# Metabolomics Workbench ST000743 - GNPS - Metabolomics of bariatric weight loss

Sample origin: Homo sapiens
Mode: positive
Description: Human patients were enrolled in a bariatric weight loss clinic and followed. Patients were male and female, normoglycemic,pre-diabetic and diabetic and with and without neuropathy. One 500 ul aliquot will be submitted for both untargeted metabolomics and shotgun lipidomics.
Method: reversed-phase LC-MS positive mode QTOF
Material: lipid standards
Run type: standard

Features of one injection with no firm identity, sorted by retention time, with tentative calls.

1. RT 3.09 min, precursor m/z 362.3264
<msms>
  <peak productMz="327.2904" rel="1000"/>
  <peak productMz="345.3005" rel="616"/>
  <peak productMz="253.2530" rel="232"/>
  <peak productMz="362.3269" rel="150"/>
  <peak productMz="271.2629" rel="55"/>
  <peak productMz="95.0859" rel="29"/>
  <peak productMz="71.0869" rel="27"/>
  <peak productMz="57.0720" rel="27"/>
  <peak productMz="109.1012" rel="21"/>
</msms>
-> Likely the lipid MG 17:0 (C20H40O4, [M+NH4]+). Confidence 0.83.
Peak assignments: 253.2530: C17H33O+; 271.2629: C17H35O2+ loss of C3H9NO2; 327.2904: C20H39O3+ loss of H2O + NH3; 345.3005: C20H41O4+ loss of NH3; 362.3269: C20H44NO4+ (precursor)

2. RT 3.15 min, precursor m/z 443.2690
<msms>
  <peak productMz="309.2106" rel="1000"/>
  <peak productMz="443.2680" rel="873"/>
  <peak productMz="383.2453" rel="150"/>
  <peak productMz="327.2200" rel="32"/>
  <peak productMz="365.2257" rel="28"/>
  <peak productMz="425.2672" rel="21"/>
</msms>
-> Precursor loses C2H4O2 to 383.2453. Formula candidates: C21H39N4O4S+ (score 0.08, explains 93%). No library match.

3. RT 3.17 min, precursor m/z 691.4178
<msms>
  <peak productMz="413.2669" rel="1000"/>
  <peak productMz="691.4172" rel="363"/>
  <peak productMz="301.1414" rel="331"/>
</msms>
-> Tentative composition C40H60NaO8+. This scan alone may not settle the call. Confidence 0.73.

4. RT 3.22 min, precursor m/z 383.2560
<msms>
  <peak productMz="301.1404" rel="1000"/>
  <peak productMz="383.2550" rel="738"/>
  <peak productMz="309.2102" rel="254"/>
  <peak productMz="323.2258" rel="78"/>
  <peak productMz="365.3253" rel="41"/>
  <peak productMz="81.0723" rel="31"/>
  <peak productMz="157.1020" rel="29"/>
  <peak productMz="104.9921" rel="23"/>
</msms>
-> The ion is C20H40KO4+. This ion alone may not settle the call.

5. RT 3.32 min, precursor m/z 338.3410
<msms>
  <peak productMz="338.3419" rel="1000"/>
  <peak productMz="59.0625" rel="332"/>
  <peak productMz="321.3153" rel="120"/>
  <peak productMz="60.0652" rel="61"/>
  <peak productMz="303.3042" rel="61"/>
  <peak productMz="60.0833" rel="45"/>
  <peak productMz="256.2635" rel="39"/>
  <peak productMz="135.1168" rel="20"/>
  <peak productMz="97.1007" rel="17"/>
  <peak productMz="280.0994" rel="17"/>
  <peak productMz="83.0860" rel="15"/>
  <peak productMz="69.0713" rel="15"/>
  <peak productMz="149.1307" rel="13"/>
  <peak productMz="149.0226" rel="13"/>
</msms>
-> The ion is C22H44NO+.

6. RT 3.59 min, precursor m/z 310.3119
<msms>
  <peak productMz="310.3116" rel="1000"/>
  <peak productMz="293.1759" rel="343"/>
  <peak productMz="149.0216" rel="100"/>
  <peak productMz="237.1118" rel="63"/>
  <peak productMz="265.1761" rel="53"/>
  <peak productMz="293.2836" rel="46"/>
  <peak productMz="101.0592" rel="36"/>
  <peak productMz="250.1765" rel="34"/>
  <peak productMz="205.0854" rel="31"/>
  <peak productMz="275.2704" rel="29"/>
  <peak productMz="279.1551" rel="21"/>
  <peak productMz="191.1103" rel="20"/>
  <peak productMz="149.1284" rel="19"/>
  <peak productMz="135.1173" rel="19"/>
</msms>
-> Tentative composition C20H40NO+. This scan alone may not settle the call.

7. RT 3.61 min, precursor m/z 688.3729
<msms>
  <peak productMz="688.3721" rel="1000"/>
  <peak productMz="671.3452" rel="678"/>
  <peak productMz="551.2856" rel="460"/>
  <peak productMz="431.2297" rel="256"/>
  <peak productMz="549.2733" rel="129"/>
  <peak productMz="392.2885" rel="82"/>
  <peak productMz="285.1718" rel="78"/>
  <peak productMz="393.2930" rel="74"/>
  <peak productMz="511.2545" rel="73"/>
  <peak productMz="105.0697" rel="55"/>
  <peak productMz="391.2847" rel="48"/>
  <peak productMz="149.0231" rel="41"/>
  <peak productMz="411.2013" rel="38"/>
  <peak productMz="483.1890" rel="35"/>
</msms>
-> Precursor loses NH3 to 671.3452. Fragments with one fitting formula: 105.0697 C8H9+. Formula candidates: C43H50N3O5+ (score 0.16, explains 97%). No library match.

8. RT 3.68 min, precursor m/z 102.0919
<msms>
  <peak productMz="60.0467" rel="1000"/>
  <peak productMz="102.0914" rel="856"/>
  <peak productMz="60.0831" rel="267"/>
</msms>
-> Tentative composition C5H12NO+.
